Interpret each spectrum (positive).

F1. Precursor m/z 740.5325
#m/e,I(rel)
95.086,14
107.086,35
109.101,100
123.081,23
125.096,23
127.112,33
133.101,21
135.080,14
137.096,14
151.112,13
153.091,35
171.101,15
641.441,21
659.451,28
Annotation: Likely formula C41H70O10 ([M+NH4]+, ion C41H74NO10+). (p = 0.81). Retention 15.2 min.
Annotated peaks: m/z 95.086 C7H11+ | m/z 107.086 C8H11+ | m/z 109.101 C8H13+ | m/z 123.081 C8H11O+ | m/z 125.096 C8H13O+ | m/z 127.112 C8H15O+ | m/z 133.101 C10H13+ | m/z 135.080 C9H11O+ | m/z 137.096 C9H13O+ | m/z 151.112 C10H15O+ | m/z 153.091 C9H13O2+ | m/z 171.101 C9H15O3+ | m/z 641.441 C39H61O7+ loss of C2H13NO3 | m/z 659.451 C39H63O8+ loss of C2H11NO2

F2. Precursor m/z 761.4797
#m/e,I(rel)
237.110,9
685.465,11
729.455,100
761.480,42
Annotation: [M+Na]+ of C41H70O11; a weak lead is COC1CC(CC2CCC(C)C(C(C)C(=O)O)O2)OC2(OC(C)(C3CCC(C)(C4OC(C5OC(CO)(OC)C(C)CC5C)CC4C)O3)CC2C)C1C or something close to it. (p = 0.51). Retention 15.2 min.
Structure candidates for C41H70O11 [M+Na]+, most likely first: 0.09 COC1CC(CC2CCC(C)C(C(C)C(=O)O)O2)OC2(OC(C)(C3CCC(C)(C4OC(C5OC(CO)(OC)C(C)CC5C)CC4C)O3)CC2C)C1C | 0.04 COC1CC(CC2CCC(C)C(C(C)C(=O)O)O2)OC2(OC(C)(C3CCC(C)(C4OC(C5OC(OC)(OC)C(C)CC5C)CC4C)O3)CC2C)C1C (in silico) | 0.87 something else
Annotated peaks: m/z 237.110 C11H18NaO4+ | m/z 685.465 C39H66NaO8+ loss of C2H4O3 | m/z 729.455 C40H66NaO10+ loss of CH4O | m/z 761.480 C41H70NaO11+ (precursor)

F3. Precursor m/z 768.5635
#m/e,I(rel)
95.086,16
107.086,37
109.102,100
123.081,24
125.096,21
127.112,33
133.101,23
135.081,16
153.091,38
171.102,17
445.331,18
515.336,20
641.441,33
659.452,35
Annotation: By mass alone: 171.102 C9H15O3+, 135.081 C9H11O+, 133.101 C10H13+, 127.112 C8H15O+, 125.096 C8H13O+, 123.081 C8H11O+, 109.102 C8H13+, 107.086 C8H11+, 95.086 C7H11+. Retention 15.2 min.

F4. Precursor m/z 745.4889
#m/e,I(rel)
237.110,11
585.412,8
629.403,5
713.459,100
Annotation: Likely formula C41H70O10 ([M+Na]+, ion C41H70NaO10+). (p = 0.77). Retention 15.3 min.
Structure candidates for C41H70O10 [M+Na]+, most likely first: 0.09 COC1CC(CC2CCC(C)C(C(C)C(=O)O)O2)OC2(OC(C)(C3CCC(C)(C4OC(C5OC(C)(OC)C(C)CC5C)CC4C)O3)CC2C)C1C (in silico) | 0.07 Nigericin, (28S)-, COC1CC(CC2CCC(C)C(C(C)C(C)=O)O2)OC2(OC(C)(C3CCC(C)(C4OC(C5OC(O)(CO)C(C)CC5C)CC4C)O3)CC2C)C1C | 0.05 Grisorixin methyl ester, COC(=O)C(C)C1OC(CC2CC(OC)C(C)C3(O2)OC(C)(C2CCC(C)(C4OC(C5OC(C)(O)C(C)CC5C)CC4C)O2)CC3C)CCC1C | 0.03 COC1CC(CC(O)CCC(C)C=C(C)C(=O)O)OC2(OC(C)(C3CCC(C)(C4OC(C5OC(C)(OC)C(C)CC5C)CC4C)O3)CC2C)C1C (in silico) | 0.76 something else
Annotated peaks: m/z 237.110 C11H18NaO4+ | m/z 585.412 C34H58NaO6+ | m/z 629.403 C35H58NaO8+ | m/z 713.459 C40H66NaO9+ loss of CH4O

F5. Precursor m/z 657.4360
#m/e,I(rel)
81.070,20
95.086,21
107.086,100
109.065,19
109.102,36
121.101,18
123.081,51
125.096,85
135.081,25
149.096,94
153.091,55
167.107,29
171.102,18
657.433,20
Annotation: Tentative composition C39H61O8+. (p = 0.79). Retention 15.4 min.
Annotated peaks: m/z 81.070 C6H9+ | m/z 95.086 C7H11+ | m/z 107.086 C8H11+ | m/z 109.065 C7H9O+ | m/z 109.102 C8H13+ | m/z 121.101 C9H13+ | m/z 123.081 C8H11O+ | m/z 125.096 C8H13O+ | m/z 135.081 C9H11O+ | m/z 149.096 C10H13O+ | m/z 153.091 C9H13O2+ | m/z 167.107 C10H15O2+ | m/z 171.102 C9H15O3+ | m/z 657.433 C39H61O8+ (precursor)

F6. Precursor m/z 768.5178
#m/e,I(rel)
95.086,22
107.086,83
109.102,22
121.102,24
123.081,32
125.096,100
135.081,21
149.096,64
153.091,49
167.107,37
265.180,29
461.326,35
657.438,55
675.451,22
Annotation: By mass alone: 149.096 C10H13O+, 135.081 C9H11O+, 125.096 C8H13O+, 123.081 C8H11O+, 121.102 C9H13+, 109.102 C8H13+, 107.086 C8H11+, 95.086 C7H11+. Retention 15.5 min.

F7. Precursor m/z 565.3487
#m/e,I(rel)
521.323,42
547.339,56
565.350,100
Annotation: Precursor loses H2O to 547.339. Tentative formulas, best first: C30H49N2O8+ 0.63; C33H50NaO6+ 0.10. Top candidate: [M+H]+ of C30H48N2O8. Assuming C30H49N2O8+: assigned ions: 547.339 C30H47N2O7+, 521.323 C28H45N2O7+. Retention 15.5 min.

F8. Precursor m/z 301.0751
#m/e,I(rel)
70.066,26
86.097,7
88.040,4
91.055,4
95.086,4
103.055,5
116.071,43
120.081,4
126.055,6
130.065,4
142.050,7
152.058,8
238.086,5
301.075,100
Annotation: By mass alone: 130.065 C9H8N+, 120.081 C8H10N+, 103.055 C8H7+, 95.086 C7H11+, 91.055 C7H7+, 88.040 C3H6NO2+, 86.097 C5H12N+. Retention 15.6 min.

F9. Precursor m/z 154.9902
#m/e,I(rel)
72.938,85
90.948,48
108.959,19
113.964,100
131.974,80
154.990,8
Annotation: Likely inorganic or metal-containing ion. (p = 0.80). Retention 15.6 min.

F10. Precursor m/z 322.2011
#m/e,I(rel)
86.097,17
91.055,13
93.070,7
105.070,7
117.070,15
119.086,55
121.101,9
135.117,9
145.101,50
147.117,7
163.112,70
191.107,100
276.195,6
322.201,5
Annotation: [M+H]+ of C18H27NO4; probably CFA-L-isoleucine, CCC1C=C(C(=O)NC(C(=O)O)C(C)CC)C2CCC(=O)C2C1 or a near isomer. Class: Carboxylic acids and derivatives. (p = 0.71). Retention 15.6 min.
Structure candidates for C18H27NO4 [M+H]+, most likely first: 0.44 CFA-L-isoleucine, CCC1C=C(C(=O)NC(C(=O)O)C(C)CC)C2CCC(=O)C2C1 | 0.56 something else
Annotated peaks: m/z 86.097 C5H12N+ | m/z 91.055 C7H7+ | m/z 93.070 C7H9+ | m/z 105.070 C8H9+ | m/z 117.070 C9H9+ | m/z 119.086 C9H11+ | m/z 121.101 C9H13+ | m/z 135.117 C10H15+ | m/z 145.101 C11H13+ | m/z 147.117 C11H15+ | m/z 163.112 C11H15O+ | m/z 191.107 C12H15O2+ | m/z 276.195 C17H26NO2+ loss of CH2O2 | m/z 322.201 C18H28NO4+ (precursor)

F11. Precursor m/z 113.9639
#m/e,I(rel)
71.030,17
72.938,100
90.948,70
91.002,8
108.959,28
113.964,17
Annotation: Reads as iron adduct ion (FeC2H4NO+). (p = 0.97). Retention 15.6 min.

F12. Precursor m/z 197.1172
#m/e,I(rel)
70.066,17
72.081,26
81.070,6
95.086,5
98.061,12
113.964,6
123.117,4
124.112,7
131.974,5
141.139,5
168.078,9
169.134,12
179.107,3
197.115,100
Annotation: Precursor loses H2O to 179.107, C2H2O3 to 123.117. By mass alone: 124.112 C8H14N+, 123.117 C9H15+, 95.086 C7H11+, 81.070 C6H9+. Retention 15.6 min.

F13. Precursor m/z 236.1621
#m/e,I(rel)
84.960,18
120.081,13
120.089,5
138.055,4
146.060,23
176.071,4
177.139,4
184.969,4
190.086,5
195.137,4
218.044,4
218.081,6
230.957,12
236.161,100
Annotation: Composition C12H23NNaO2+; not identified further. Another ion of the same compound would help confirm this. Retention 15.6 min.

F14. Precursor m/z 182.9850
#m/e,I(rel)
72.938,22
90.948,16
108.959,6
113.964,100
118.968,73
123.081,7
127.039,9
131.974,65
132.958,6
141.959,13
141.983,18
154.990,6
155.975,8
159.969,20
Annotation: Likely inorganic or metal-containing ion. (p = 0.80). Retention 15.7 min.

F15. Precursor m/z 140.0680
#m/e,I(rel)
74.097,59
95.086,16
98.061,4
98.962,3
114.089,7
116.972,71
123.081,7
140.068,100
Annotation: No annotation. Retention 15.7 min.

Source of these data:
Mass spectrometer: Q Exactive
Study design: Streptomyces species, including clavulanic acid producers, were grown on solid media and extracted with methanol (M) or PBS. Extracts were compared by untargeted LC-MS/MS to link metabolites to biosynthetic gene clusters. Runs include overexpression and knockout strains versus wild type, several media, environmental samples, media controls and blanks.
Extract: methanol
Run type: medium control
Medium: YMS
Study: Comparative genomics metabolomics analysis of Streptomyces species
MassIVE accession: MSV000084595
